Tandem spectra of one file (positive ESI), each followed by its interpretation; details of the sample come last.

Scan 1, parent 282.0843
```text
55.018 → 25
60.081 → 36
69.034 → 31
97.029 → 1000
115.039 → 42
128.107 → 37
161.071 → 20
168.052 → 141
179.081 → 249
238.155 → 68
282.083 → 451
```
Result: C10H12N5O5+; most likely C10H11N5O5 as [M+H]+. No structure assigned. Observed at 71 s.
Peak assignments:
m/z 282.083 C10H12N5O5+ (precursor)
m/z 179.081 C9H11N2O2+
m/z 168.052 C5H6N5O2+
m/z 115.039 C5H7O3+
m/z 97.029 C5H5O2+
Ranked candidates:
Nc1nc2c(nc3n2C2OC(CO3)C(O)C2O)c(=O)[nH]1 as [M+H]+: 17%
8-hydroxyguanosine, Nc1nc2c([nH]c(=O)n2C2OC(CO)C(O)C2O)c(=O)[nH]1 as [M+H-H2O]+: 14%
none of these: 69%

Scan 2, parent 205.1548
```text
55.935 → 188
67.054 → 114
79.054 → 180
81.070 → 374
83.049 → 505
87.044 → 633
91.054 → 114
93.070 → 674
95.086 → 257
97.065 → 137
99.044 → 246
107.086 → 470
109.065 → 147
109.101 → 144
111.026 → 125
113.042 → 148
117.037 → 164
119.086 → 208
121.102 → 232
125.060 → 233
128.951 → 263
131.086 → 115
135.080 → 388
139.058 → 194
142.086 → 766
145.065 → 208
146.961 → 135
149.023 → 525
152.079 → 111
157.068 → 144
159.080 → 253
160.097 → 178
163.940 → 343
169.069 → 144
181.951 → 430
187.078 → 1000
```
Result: Tentative composition C9H21N2O3+. The call may need more than this one scan. Observed at 150 s.

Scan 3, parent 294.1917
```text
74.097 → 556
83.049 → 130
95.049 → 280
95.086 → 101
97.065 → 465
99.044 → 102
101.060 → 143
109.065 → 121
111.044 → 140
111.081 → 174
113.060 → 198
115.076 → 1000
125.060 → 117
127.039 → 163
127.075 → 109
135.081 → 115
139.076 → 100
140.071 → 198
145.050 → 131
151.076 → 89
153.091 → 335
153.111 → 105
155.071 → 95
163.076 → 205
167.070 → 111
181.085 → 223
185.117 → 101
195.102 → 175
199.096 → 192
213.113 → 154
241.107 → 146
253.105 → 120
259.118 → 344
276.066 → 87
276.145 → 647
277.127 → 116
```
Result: Tentative composition C13H28NO6+. A better scan would help confirm this. Observed at 179 s.
Peak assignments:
m/z 213.113 C11H17O4+ (loss of C2H11NO2)
m/z 199.096 C10H15O4+ (loss of C3H13NO2)
m/z 195.102 C11H15O3+ (loss of C2H13NO3)
m/z 185.117 C10H17O3+
m/z 181.085 C10H13O3+
m/z 163.076 C10H11O2+
m/z 155.071 C8H11O3+
m/z 153.091 C9H13O2+
m/z 151.076 C9H11O2+
m/z 145.050 C6H9O4+
m/z 139.076 C8H11O2+
m/z 135.081 C9H11O+
m/z 127.075 C7H11O2+
m/z 127.039 C6H7O3+
m/z 125.060 C7H9O2+
m/z 115.076 C6H11O2+
m/z 113.060 C6H9O2+
m/z 111.081 C7H11O+
m/z 111.044 C6H7O2+
m/z 109.065 C7H9O+
m/z 101.060 C5H9O2+
m/z 99.044 C5H7O2+
m/z 97.065 C6H9O+
m/z 95.086 C7H11+
m/z 95.049 C6H7O+
m/z 83.049 C5H7O+

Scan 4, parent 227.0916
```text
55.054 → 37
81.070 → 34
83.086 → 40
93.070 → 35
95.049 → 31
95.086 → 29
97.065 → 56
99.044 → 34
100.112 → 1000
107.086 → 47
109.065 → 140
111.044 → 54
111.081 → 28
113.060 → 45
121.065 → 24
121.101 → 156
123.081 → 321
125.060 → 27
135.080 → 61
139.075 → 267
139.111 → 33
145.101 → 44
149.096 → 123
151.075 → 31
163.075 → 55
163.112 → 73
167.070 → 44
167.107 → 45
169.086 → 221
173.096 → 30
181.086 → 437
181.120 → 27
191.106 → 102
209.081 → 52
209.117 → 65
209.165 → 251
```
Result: C11H15O5+; most likely C11H14O5 as [M+H]+. No structure assigned. Observed at 198 s.
Peak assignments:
m/z 209.081 C11H13O4+ (loss of H2O)
m/z 181.086 C10H13O3+ (loss of CH2O2)
m/z 169.086 C9H13O3+ (loss of C2H2O2)
m/z 167.070 C9H11O3+ (loss of C2H4O2)
m/z 163.075 C10H11O2+ (loss of CH2O2 + H2O)
m/z 149.096 C10H13O+ (loss of CH2O4)
m/z 139.075 C8H11O2+ (loss of C3H4O3)
m/z 135.080 C9H11O+ (loss of C2H4O4)
m/z 123.081 C8H11O+
m/z 121.101 C9H13+
m/z 113.060 C6H9O2+
m/z 111.044 C6H7O2+
m/z 109.065 C7H9O+
m/z 107.086 C8H11+
m/z 97.065 C6H9O+

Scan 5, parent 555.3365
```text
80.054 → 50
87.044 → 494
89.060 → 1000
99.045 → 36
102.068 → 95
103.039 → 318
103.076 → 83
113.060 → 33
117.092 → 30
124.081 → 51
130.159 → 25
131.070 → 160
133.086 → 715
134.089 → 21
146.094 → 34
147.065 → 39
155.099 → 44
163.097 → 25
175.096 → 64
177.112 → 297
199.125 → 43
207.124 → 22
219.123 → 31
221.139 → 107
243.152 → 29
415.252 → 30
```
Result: Small ions: 103.039 C4H7O3+, 89.060 C4H9O2+, 87.044 C4H7O2+. Often a marker: 89.060 (polyethylene glycol unit); isomers are possible. Ranked ion formulas (unconfirmed): C26H51O12+ (88% of fragment height). Observed at 253 s.

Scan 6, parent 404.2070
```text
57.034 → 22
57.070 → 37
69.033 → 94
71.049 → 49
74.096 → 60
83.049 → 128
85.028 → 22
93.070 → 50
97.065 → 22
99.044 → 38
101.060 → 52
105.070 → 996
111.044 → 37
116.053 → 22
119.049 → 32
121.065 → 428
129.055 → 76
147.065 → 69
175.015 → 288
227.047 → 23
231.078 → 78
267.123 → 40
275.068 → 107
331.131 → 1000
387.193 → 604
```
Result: Tentative composition C22H30NO6+. Some main peaks are unassigned, so the spectrum may be mixed. Observed at 404 s.

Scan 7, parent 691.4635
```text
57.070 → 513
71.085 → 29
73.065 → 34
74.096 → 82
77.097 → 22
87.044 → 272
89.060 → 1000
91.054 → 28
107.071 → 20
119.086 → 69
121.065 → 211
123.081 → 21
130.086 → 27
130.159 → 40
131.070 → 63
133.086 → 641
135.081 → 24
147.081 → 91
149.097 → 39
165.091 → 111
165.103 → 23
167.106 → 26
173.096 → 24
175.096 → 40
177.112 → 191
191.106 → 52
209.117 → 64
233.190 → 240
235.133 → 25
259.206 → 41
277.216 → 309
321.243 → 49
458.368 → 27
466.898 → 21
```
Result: [M+H]+ of C36H66O12; best candidate, uncertain: Octoxynol-11, CC(C)(C)CC(C)(C)c1ccc(OCCOCCOCCOCCOCCOCCOCCOCCOCCOCCOCCO)cc1. Likely class: Benzene and substituted derivatives. Observed at 491 s.
Peak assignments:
m/z 321.243 C20H33O3+
m/z 277.216 C18H29O2+
m/z 259.206 C18H27O+
m/z 233.190 C16H25O+
m/z 209.117 C12H17O3+
m/z 191.106 C12H15O2+
m/z 177.112 C8H17O4+
m/z 165.091 C10H13O2+
m/z 147.081 C10H11O+
m/z 133.086 C6H13O3+
m/z 131.070 C6H11O3+
m/z 121.065 C8H9O+
m/z 119.086 C9H11+
m/z 89.060 C4H9O2+
m/z 87.044 C4H7O2+
m/z 57.070 C4H9+
Ranked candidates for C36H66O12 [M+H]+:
Octoxynol-11, CC(C)(C)CC(C)(C)c1ccc(OCCOCCOCCOCCOCCOCCOCCOCCOCCOCCOCCO)cc1: 53%
CCCCCCCCc1ccc(OCCOCCOCCOCCOCCOCCOCCOCCOCCOCCOCCO)cc1: 5%
none of these: 42%

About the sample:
Source given for the study: Cyanobacteria
Instrument: Q Exactive
Preparation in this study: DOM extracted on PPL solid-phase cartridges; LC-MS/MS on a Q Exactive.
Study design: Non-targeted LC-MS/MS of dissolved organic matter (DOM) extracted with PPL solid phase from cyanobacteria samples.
Material: dissolved organic matter PPL extract
Extract: PPL solid phase extraction
Project: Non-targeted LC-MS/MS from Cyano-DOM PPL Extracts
